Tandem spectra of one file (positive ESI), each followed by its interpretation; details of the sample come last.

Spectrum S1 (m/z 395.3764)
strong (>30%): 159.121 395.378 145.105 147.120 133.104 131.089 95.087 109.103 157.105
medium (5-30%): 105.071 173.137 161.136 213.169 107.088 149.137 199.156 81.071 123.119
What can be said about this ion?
Fragments with one fitting formula: 109.103 C8H13+, 107.088 C8H11+, 95.087 C7H11+, 81.071 C6H9+. No confident formula. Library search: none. It comes off at 7.9 min.

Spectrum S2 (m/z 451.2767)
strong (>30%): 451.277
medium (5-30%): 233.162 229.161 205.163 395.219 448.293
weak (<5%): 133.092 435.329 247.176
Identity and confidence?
Best ion formula, uncertain: C27H40NaO4+. This ion alone may not settle the call. It comes off at 7.8 min.

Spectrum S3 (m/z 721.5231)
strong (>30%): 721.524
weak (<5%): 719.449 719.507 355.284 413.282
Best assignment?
Best ion formula, uncertain: C40H74NaO9+. This ion alone may not settle the call. It comes off at 7.7 min.

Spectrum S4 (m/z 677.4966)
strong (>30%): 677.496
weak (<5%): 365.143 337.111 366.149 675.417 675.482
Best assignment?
Best ion formula, uncertain: C40H69O8+. This ion alone may not settle the call. It comes off at 7.7 min.

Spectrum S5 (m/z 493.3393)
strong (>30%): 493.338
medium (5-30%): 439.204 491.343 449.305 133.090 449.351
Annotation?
Best ion formula, uncertain: C29H46N2NaO3+. This ion alone may not settle the call. It comes off at 8.0 min.

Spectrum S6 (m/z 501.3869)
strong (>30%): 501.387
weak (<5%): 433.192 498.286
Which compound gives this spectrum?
Best ion formula, uncertain: C30H54NaO4+. This ion alone may not settle the call. It comes off at 8.1 min.

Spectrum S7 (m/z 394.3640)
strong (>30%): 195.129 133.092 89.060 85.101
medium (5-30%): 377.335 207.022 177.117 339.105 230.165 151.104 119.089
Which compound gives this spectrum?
Losses from the precursor: NH3 to 377.335. Fragments with one fitting formula: 89.060 C4H9O2+, 85.101 C6H13+. Often a marker: 89.060 (polyethylene glycol unit); isomers are possible. No confident formula. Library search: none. It comes off at 7.5 min.

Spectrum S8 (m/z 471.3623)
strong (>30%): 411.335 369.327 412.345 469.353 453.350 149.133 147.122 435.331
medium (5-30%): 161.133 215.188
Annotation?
Best ion formula, uncertain: C29H47N2O3+. This scan alone may not settle the call. Confidence 0.75. It comes off at 8.0 min.
Assigned peaks: 453.350 = C29H45N2O2+ (loss of H2O); 411.335 = C27H43N2O+ (loss of C2H4O2); 369.327 = C25H41N2+ (loss of C4H6O3); 161.133 = C12H17+; 149.133 = C11H17+

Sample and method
Organism or sample type: Homo sapiens
Mass spectrometer: maXis
Preparation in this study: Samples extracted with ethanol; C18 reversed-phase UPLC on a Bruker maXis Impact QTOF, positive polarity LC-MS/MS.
Material: skin swab
Method: C18 RP-UPLC maXis Impact positive mode
Clinical group: healthy late preterm infant
Keywords: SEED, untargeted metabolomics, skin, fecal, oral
